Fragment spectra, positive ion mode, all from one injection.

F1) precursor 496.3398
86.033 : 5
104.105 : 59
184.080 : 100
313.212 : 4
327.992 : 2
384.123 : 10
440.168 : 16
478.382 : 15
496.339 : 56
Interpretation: Best ion formula, uncertain: C24H51NO7P+. RT 36.9 min.

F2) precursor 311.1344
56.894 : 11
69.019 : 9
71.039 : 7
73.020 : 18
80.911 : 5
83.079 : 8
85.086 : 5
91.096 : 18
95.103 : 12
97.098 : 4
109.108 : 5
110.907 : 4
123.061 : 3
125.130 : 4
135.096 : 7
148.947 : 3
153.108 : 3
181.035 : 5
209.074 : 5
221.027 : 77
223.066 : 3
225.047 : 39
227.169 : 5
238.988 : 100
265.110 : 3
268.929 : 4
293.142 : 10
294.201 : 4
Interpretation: Reads as siloxane background ion. A better scan would help confirm this. (p = 0.93). RT 36.9 min.

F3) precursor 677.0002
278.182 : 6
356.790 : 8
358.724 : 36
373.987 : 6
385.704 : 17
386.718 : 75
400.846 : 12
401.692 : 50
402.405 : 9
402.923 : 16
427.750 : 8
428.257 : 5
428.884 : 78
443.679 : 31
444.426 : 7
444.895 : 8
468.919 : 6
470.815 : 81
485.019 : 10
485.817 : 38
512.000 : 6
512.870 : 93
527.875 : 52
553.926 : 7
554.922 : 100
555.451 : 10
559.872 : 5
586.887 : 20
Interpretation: Reads as inorganic or metal-containing ion. (p = 0.65). RT 36.9 min.

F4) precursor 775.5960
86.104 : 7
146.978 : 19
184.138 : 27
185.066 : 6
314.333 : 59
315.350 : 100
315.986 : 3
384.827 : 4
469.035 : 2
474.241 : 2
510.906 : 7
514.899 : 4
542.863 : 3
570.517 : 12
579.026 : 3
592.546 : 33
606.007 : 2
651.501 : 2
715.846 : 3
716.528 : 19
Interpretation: Best ion formula, uncertain: C42H84N2O8P+. Some main peaks are unassigned, so the spectrum may be mixed. RT 36.9 min.

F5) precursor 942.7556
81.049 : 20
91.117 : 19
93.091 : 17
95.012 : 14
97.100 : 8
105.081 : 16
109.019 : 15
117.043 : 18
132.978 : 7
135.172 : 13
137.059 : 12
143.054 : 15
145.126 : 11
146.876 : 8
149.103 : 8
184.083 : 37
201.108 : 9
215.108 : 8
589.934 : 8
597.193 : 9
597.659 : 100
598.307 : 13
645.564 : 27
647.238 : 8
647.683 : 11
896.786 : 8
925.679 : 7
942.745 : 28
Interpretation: Best ion formula, uncertain: C61H100NO6+. RT 36.9 min.

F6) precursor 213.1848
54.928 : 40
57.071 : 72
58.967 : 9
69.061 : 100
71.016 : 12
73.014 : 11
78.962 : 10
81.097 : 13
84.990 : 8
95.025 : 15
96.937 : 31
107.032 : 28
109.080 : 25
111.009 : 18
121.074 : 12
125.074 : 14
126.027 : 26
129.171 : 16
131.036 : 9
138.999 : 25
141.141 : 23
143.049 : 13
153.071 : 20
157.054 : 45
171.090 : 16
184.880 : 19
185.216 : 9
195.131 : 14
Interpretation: Best ion formula, uncertain: C13H25O2+. Some main peaks are unassigned, so the spectrum may be mixed. RT 36.9 min.

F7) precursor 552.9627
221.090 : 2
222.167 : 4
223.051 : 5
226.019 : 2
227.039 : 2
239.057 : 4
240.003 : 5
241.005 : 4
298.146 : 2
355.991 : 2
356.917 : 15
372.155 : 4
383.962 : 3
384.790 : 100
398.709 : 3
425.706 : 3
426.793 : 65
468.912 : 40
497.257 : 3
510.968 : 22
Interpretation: Reads as inorganic or metal-containing ion. (p = 0.65). RT 36.9 min.

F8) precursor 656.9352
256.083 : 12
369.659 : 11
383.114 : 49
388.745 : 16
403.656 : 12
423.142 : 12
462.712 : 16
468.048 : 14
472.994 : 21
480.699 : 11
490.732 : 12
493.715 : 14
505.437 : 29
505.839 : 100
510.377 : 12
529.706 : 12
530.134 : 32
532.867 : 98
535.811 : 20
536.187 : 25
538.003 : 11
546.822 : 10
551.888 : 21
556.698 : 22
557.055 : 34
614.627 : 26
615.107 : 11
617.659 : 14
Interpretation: Reads as inorganic or metal-containing ion. (p = 0.65). RT 36.9 min.

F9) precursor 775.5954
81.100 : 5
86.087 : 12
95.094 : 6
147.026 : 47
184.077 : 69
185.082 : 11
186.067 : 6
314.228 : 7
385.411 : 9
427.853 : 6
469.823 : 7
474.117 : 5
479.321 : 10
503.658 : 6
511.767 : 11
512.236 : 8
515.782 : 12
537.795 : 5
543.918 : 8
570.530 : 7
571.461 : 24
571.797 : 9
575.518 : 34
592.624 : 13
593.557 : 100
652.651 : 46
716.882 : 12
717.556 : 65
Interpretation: Best ion formula, uncertain: C42H84N2O8P+. RT 36.9 min.

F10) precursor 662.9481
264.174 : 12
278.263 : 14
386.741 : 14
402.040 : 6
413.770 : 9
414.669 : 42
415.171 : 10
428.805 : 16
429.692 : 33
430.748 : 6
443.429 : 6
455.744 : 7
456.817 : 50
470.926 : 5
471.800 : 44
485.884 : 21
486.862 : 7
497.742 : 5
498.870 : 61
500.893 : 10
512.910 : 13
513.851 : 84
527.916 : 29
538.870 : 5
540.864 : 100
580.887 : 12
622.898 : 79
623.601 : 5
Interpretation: Reads as inorganic or metal-containing ion. (p = 0.65). RT 36.9 min.

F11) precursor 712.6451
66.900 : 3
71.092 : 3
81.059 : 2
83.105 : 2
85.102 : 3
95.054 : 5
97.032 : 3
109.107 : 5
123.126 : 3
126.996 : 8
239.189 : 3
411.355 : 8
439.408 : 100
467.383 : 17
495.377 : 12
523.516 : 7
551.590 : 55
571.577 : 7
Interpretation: Composition C43H86NO6+; not identified further. A better scan would help confirm this. Some main peaks are unassigned, so the spectrum may be mixed. RT 36.9 min.

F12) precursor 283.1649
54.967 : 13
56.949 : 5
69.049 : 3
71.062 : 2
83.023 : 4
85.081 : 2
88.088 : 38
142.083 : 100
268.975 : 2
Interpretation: Best ion formula, uncertain: C14H23N2O4+. A better scan would help confirm this. Some main peaks are unassigned, so the spectrum may be mixed. RT 36.9 min.

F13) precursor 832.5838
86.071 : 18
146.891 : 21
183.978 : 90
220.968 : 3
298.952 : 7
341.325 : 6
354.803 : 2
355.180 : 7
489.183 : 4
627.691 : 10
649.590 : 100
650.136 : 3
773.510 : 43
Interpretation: Likely formula C46H84NO8P ([M+Na]+, ion C46H84NNaO8P+). Likely class: Glycerophospholipids. A better scan would help confirm this. (p = 0.90). RT 37.0 min.

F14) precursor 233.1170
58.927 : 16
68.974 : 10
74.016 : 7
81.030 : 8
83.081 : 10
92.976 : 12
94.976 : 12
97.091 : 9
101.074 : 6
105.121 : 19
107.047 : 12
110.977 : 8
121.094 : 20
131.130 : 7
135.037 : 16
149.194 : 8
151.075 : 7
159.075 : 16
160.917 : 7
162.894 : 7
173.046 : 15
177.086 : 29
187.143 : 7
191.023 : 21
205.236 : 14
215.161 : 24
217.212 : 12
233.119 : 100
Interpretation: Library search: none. Formula: undetermined. Precursor loses C5H8O4 to 101.074. RT 37.0 min.

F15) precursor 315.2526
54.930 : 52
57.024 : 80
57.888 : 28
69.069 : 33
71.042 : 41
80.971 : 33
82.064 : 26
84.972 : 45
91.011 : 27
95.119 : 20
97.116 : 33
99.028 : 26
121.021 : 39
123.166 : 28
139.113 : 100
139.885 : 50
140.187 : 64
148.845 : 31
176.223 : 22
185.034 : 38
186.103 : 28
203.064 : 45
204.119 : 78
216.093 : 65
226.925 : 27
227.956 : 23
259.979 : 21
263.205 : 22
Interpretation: Best ion formula, uncertain: C18H35O4+. Some main peaks are unassigned, so the spectrum may be mixed. RT 37.0 min.

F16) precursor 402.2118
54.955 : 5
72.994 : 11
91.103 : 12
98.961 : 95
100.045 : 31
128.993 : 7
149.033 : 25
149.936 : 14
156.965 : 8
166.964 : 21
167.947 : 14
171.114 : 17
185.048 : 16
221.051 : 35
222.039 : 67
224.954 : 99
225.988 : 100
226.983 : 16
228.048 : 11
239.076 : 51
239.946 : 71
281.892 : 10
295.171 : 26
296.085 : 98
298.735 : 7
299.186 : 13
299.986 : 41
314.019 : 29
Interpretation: Reads as siloxane background ion. A better scan would help confirm this. (p = 0.93). RT 37.0 min.

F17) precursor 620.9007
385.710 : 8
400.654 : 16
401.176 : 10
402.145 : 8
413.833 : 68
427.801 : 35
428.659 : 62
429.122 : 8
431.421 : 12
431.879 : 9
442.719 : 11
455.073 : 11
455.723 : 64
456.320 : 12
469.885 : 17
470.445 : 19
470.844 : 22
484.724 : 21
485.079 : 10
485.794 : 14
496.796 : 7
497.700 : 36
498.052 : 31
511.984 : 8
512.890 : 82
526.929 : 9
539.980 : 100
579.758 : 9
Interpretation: Reads as inorganic or metal-containing ion. (p = 0.65). RT 37.0 min.

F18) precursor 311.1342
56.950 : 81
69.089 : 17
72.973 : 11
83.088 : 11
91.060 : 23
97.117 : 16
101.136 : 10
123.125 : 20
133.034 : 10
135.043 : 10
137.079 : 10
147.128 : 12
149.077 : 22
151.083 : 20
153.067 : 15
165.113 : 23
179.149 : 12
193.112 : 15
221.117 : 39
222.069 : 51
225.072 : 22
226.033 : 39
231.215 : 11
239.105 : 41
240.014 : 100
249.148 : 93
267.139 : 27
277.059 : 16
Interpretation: Reads as siloxane background ion. A better scan would help confirm this. (p = 0.93). RT 37.0 min.

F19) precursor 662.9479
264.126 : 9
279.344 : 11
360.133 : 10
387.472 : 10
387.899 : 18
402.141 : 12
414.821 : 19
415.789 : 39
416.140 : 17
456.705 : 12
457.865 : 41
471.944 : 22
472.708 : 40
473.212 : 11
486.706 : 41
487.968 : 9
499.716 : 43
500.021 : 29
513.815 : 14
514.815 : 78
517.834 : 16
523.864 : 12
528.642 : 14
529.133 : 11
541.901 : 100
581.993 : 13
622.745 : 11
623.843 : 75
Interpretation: Reads as inorganic or metal-containing ion. (p = 0.65). RT 37.0 min.

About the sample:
Species: Homo sapiens
MS platform: Orbitrap Eclipse
Study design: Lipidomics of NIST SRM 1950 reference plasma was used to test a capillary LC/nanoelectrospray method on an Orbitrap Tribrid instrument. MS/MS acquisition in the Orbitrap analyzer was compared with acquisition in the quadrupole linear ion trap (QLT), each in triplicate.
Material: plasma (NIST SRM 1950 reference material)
Method: MS/MS in quadrupole linear ion trap
Data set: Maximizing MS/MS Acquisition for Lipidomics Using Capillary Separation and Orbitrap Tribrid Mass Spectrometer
